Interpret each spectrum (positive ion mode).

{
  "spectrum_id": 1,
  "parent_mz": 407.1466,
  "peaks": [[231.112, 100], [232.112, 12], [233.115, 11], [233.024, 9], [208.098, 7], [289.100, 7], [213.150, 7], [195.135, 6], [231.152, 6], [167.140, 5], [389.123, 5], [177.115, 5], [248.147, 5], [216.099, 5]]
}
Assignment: Neutral losses: C6H8O6 to 231.112. Tentative formulas, best first: C16H27N2O8S+, score 0.19. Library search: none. RT = 2.9 min

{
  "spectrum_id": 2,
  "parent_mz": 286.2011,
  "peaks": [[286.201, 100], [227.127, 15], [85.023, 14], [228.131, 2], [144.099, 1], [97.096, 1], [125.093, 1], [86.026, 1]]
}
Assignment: The ion is C15H28NO4+. This scan alone may not settle the call. RT = 2.9 min

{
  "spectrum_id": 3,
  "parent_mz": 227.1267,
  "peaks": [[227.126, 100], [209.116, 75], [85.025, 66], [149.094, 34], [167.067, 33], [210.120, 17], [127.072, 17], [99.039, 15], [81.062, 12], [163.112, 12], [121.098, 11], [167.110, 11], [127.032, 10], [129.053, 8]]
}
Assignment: Ion formula probably C12H19O4+. RT = 2.9 min

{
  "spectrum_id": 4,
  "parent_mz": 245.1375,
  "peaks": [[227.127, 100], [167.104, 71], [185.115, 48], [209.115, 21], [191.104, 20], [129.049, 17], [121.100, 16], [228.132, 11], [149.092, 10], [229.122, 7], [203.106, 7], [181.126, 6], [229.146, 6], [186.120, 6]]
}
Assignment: C12H21O5+; most likely C12H20O5 as [M+H]+. No structure assigned. (p = 0.75). RT = 2.9 min.
Annotated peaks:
- 121.100 = C9H13+
- 167.104 = C10H15O2+ (C2H6O3 lost)
- 185.115 = C10H17O3+ (C2H4O2 lost)
- 191.104 = C12H15O2+ (3 H2O lost)
- 209.115 = C12H17O3+ (2 H2O lost)
- 227.127 = C12H19O4+ (H2O lost)

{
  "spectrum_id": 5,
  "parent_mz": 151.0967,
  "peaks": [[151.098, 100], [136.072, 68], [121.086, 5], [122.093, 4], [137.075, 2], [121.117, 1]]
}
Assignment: Ion formula probably C6H15O4+. This scan alone may not settle the call. (p = 0.71). RT = 2.9 min.
Possible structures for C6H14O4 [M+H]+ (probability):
- 9% Triethylene glycol, OCCOCCOCCO
- 3% 4-(hydroxymethyl)pentane-1,2,5-triol, OCC(O)CC(CO)CO
- 88% something else
Annotated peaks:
- 121.086 = C5H13O3+ (CH2O lost)
- 151.098 = precursor

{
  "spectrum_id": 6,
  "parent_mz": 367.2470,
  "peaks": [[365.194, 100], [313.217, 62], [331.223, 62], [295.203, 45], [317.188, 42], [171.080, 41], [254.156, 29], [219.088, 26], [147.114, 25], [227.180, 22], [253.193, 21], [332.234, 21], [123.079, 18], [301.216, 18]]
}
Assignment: Ion formula probably C21H35O5+. May be an in-source fragment. RT = 2.9 min

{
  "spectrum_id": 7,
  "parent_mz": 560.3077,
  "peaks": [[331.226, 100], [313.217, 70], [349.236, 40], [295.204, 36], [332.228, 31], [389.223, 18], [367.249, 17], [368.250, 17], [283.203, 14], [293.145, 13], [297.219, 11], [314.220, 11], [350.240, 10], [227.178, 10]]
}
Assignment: Ion formula probably C27H46NO11+. Another ion of the same compound would help confirm this. (p = 0.88). RT = 2.9 min.
Annotated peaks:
- 227.178 = C17H23+
- 283.203 = C20H27O+
- 295.204 = C21H27O+
- 297.219 = C21H29O+
- 331.226 = C21H31O3+
- 349.236 = C21H33O4+

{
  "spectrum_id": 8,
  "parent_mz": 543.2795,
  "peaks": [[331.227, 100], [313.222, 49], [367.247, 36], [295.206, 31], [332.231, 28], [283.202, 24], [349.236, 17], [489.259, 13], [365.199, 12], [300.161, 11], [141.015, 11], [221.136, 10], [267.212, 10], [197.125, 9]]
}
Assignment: Ion formula probably C27H43O11+. (p = 0.80). RT = 2.9 min.
Possible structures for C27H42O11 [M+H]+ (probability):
- 15% Cortolone-3-glucuronide, CC12CC(OC3OC(C(=O)O)C(O)C(O)C3O)CCC1CCC1C2C(=O)CC2(C)C1CCC2(O)C(O)CO
- 3% CC12CCC(OC3OC(C(=O)O)C(O)C(O)C3O)CC1CCC1C2C(=O)CC2(C)C1CCC2(O)C(O)CO
- 82% something else
Annotated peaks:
- 221.136 = C10H21O5+
- 267.212 = C20H27+
- 283.202 = C20H27O+
- 295.206 = C21H27O+
- 331.227 = C21H31O3+
- 349.236 = C21H33O4+
- 367.247 = C21H35O5+

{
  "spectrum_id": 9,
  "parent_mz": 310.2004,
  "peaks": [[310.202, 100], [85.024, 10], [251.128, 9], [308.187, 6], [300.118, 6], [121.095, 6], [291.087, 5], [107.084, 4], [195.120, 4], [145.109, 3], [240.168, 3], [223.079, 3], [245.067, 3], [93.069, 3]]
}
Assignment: Neutral losses: C3H9N to 251.128. By mass alone: 121.095 C4H13N2O2+. No confident formula. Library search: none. RT = 2.9 min

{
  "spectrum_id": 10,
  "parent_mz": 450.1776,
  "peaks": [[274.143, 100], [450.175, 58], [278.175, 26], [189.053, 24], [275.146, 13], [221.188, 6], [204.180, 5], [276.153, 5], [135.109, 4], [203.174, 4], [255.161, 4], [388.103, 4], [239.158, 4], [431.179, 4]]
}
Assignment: C22H28NO9+; most likely C22H27NO9 as [M+H]+. No structure assigned. This scan alone may not settle the call. (p = 0.83). RT = 3.0 min.
Possible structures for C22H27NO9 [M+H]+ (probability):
- 14% O=C(O)C1OC(Oc2cc(C=CC=CC(=O)N3CCCCC3)ccc2O)C(O)C(O)C1O
- 5% O=C(O)C1OC(Oc2ccc(C=CC=CC(=O)N3CCCCC3)cc2O)C(O)C(O)C1O (in silico)
- 81% something else
Annotated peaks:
- 189.053 = C11H9O3+
- 274.143 = C16H20NO3+
- 278.175 = C16H24NO3+
- 450.175 = precursor

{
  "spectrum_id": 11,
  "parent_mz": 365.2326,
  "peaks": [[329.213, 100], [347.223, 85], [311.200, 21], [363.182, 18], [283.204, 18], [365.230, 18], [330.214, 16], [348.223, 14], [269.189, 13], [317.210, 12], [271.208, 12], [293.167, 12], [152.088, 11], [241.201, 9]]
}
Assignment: Tentatively Tetrahydrocortisone, CC12CCC(O)CC1CCC1C2C(=O)CC2(C)C1CCC2(O)C(=O)CO (C21H32O5, [M+H]+). (p = 0.56). RT = 3.0 min.
Possible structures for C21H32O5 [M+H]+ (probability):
- 56% Tetrahydrocortisone, CC12CCC(O)CC1CCC1C2C(=O)CC2(C)C1CCC2(O)C(=O)CO
- 15% 18-Hydroxy-11-dehydrotetrahydrocorticosterone, CC12CCC(O)CC1CCC1C2C(=O)CC2(CO)C(C(=O)CO)CCC12
- 5% Tetrahydroaldosterone, CC12CCC(O)CC1CCC1C2C2CC3(C(O)O2)C(C(=O)CO)CCC13
- 24% something else
Annotated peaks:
- 269.189 = C19H25O+ (C2H8O4 lost)
- 283.204 = C20H27O+ (CH6O4 lost)
- 311.200 = C21H27O2+ (3 H2O lost)
- 317.210 = C20H29O3+ (CH4O2 lost)
- 329.213 = C21H29O3+ (2 H2O lost)
- 347.223 = C21H31O4+ (H2O lost)
- 365.230 = precursor

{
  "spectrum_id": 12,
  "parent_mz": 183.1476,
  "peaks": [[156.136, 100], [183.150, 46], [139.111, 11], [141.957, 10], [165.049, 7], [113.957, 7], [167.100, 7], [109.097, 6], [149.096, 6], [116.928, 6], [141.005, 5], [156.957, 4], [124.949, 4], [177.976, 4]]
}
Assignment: C10H19N2O+; most likely C10H18N2O as [M+H]+. No structure assigned. This scan alone may not settle the call. (p = 0.91). RT = 3.0 min.
Annotated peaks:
- 139.111 = C9H15O+ (CH4N2 lost)
- 156.136 = C9H18NO+ (HCN lost)
- 183.150 = precursor

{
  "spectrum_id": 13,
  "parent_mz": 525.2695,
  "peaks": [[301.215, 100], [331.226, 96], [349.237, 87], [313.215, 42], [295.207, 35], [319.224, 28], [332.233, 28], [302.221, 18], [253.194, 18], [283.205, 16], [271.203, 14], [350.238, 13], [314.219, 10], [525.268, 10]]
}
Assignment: C27H41O10+; most likely C27H40O10 as [M+H]+. No structure assigned. (p = 0.75). RT = 3.0 min.
Possible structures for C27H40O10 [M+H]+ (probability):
- 8% CC12CC(=O)C3C(CCC4CC(O)CCC43C)C1CCC2C(=O)COC1OC(C(=O)O)C(O)C(O)C1O
- 7% CC12CC(=O)C3C(CCC4CC(OC5OC(C(=O)O)C(O)C(O)C5O)CCC43C)C1CCC2C(=O)CO
- 3% CC12CCC(=O)CC1CCC1C2CCC2(C)C1CCC2(O)C(=O)COC1OC(C(=O)O)C(O)C(O)C1O (in silico)
- 82% something else
Annotated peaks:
- 253.194 = C19H25+
- 271.203 = C19H27O+
- 283.205 = C20H27O+
- 295.207 = C21H27O+
- 301.215 = C20H29O2+
- 313.215 = C21H29O2+
- 319.224 = C20H31O3+
- 331.226 = C21H31O3+
- 349.237 = C21H33O4+
- 525.268 = precursor

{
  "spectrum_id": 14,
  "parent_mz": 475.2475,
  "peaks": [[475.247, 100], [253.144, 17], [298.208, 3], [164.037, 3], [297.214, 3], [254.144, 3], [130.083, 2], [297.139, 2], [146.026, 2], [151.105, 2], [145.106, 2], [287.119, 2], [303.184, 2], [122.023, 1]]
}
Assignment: By mass alone: 151.105 C5H15N2O3+. No confident formula. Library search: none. RT = 3.0 min

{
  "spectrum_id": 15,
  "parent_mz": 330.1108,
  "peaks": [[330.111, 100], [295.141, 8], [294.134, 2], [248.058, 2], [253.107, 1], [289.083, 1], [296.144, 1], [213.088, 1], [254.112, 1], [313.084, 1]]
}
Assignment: Ion formula probably C16H17ClN5O+. (p = 0.63). RT = 3.1 min.
Annotated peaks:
- 248.058 = C12H11ClN3O+ (C4H6N2 lost)
- 253.107 = C14H13N4O+ (C2H4ClN lost)
- 289.083 = C14H14ClN4O+ (C2H3N lost)
- 294.134 = C16H16N5O+ (HCl lost)
- 313.084 = C16H14ClN4O+ (NH3 lost)
- 330.111 = precursor

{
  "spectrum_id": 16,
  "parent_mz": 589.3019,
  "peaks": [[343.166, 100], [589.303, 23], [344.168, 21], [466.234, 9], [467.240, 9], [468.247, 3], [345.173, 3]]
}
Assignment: Tentatively C=CC1=C(C)C(CC2=NC(=Cc3[nH]c(CC4NC(=O)C(C)=C4CC)c(C)c3CCC(=O)O)C(CCC(=O)O)=C2C)NC1=O (C33H40N4O6, [M+H]+). (p = 0.59). RT = 3.1 min.
Possible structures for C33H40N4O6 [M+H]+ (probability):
- 59% C=CC1=C(C)C(CC2=NC(=Cc3[nH]c(CC4NC(=O)C(C)=C4CC)c(C)c3CCC(=O)O)C(CCC(=O)O)=C2C)NC1=O
- 41% something else

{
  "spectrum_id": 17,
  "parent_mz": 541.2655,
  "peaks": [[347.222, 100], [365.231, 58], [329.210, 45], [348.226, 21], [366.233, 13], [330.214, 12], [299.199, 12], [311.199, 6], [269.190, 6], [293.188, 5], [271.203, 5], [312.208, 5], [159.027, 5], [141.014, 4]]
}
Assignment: Tentatively CC12CCC(OC3OC(C(=O)O)C(O)C(O)C3O)CC1CCC1C2C(=O)CC2(C)C1CCC2(O)C(=O)CO or a related isomer (C27H40O11, [M+H]+). (p = 0.50). RT = 3.1 min.
Possible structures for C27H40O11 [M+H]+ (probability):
- 39% CC12CCC(OC3OC(C(=O)O)C(O)C(O)C3O)CC1CCC1C2C(=O)CC2(C)C1CCC2(O)C(=O)CO
- 25% CC12CCC(O)CC1CCC1C2C(=O)CC2(C)C1CCC2(O)C(=O)COC1OC(C(=O)O)C(O)C(O)C1O
- 36% something else
Annotated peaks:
- 159.027 = C6H7O5+
- 269.190 = C19H25O+
- 271.203 = C19H27O+
- 293.188 = C21H25O+
- 299.199 = C20H27O2+
- 311.199 = C21H27O2+
- 329.210 = C21H29O3+
- 347.222 = C21H31O4+
- 365.231 = C21H33O5+

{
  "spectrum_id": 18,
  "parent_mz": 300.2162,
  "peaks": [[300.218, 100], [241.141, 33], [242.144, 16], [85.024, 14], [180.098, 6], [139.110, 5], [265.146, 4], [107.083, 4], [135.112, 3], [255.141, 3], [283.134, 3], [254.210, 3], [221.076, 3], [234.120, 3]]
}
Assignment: Ion formula probably C16H30NO4+. RT = 3.1 min

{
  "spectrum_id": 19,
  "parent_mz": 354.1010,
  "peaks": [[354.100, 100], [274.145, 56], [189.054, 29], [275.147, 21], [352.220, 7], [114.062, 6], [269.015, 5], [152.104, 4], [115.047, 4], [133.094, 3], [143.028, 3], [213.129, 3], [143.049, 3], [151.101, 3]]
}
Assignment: C16H20NO6S+; most likely C16H19NO6S as [M+H]+. No structure assigned. This scan alone may not settle the call. (p = 0.91). RT = 3.1 min.
Possible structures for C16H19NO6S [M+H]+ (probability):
- 7% O=C(C=CC=Cc1ccc(OS(=O)(=O)O)c(O)c1)N1CCCCC1 (in silico)
- 7% O=C(C=CC=Cc1ccc(O)c(OS(=O)(=O)O)c1)N1CCCCC1 (in silico)
- 86% something else
Annotated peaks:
- 143.049 = C10H7O+
- 189.054 = C11H9O3+
- 274.145 = C16H20NO3+ (SO3 lost)
- 354.100 = precursor

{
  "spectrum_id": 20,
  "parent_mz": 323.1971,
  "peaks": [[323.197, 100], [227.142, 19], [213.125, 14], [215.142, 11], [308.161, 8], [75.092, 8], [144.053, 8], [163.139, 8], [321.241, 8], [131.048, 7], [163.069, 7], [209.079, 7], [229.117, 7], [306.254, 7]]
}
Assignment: Tentative formulas, best first: C17H27N2O4+, score 0.59. If right, neutral C17H26N2O4, [M+H]+. Assuming C17H27N2O4+: main product ions: 229.117 C10H17N2O4+, 227.142 C16H19O+, 215.142 C15H19O+, 209.079 C11H13O4+, 163.069 C5H11N2O4+, 131.048 C9H7O+, 75.092 C3H11N2+. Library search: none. RT = 3.1 min

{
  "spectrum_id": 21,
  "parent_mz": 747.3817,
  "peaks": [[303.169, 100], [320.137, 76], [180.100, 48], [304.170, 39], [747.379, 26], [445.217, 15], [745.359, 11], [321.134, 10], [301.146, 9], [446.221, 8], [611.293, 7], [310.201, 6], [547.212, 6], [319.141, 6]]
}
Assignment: Ion formula probably C36H59O16+. This scan alone may not settle the call. RT = 3.1 min

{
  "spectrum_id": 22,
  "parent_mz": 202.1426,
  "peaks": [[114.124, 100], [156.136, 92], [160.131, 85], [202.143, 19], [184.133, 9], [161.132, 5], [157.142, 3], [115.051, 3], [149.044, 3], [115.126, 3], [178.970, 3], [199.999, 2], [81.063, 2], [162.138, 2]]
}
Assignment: The ion is C10H20NO3+. (p = 1.00). RT = 3.1 min.
Annotated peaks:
- 156.136 = C9H18NO+ (CH2O2 lost)
- 160.131 = C8H18NO2+ (C2H2O lost)
- 184.133 = C10H18NO2+ (H2O lost)
- 202.143 = precursor

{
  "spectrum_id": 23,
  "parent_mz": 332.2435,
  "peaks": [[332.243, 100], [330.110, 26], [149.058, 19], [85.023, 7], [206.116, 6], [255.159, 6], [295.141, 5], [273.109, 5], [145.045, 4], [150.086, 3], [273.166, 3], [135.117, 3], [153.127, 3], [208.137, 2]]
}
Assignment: Ion formula probably C17H34NO5+. Another ion of the same compound would help confirm this. RT = 3.1 min

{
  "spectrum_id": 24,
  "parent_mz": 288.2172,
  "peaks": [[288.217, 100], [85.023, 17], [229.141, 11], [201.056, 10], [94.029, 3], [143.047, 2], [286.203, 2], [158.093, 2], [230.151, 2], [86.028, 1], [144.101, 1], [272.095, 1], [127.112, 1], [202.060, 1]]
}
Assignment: The ion is C15H30NO4+. RT = 3.1 min

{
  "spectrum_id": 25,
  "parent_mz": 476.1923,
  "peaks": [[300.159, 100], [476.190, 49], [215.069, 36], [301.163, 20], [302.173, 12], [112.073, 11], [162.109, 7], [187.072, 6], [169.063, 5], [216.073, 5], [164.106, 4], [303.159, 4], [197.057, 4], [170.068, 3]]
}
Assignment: Ion formula probably C24H30NO9+. (p = 0.73). RT = 3.1 min.
Annotated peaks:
- 169.063 = C12H9O+
- 215.069 = C13H11O3+
- 300.159 = C18H22NO3+
- 302.173 = C18H24NO3+
- 476.190 = precursor

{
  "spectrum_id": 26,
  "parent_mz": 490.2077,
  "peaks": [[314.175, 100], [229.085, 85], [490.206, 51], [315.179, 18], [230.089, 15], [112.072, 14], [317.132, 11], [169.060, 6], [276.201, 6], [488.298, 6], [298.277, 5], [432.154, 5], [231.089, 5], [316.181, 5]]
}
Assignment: C25H32NO9+; most likely C25H31NO9 as [M+H]+. No structure assigned. (p = 0.83). RT = 3.2 min.
Possible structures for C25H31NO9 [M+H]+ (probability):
- 12% COc1cc(C=CC=CC=CC(=O)N2CCCCC2)ccc1OC1OC(C(=O)O)C(O)C(O)C1O (in silico)
- 88% something else
Annotated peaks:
- 229.085 = C14H13O3+
- 314.175 = C19H24NO3+
- 490.206 = precursor

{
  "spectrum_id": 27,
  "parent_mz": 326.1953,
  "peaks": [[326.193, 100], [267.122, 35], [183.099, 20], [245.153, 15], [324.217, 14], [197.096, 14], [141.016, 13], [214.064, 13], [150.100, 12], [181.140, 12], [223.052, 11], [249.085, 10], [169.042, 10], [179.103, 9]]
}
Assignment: Ion formula probably C17H28NO5+. This scan alone may not settle the call. RT = 3.2 min

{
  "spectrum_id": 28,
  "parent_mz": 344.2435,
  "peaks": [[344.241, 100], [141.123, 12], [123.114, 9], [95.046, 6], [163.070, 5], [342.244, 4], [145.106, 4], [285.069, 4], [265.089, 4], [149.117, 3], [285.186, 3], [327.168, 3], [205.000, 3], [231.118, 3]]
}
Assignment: Ion formula probably C18H34NO5+. Another ion of the same compound would help confirm this. RT = 3.2 min

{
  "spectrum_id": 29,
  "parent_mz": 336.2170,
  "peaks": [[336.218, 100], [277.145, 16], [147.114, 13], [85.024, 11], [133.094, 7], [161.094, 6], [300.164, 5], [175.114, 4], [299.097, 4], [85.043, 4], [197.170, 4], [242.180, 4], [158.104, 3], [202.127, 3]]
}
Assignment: The ion is C19H30NO4+. This scan alone may not settle the call. RT = 3.2 min

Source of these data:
Species: Homo sapiens
Instrument: maXis
Run details: clinical group: healthy; material: urine
Project: DrugMetabolism
MassIVE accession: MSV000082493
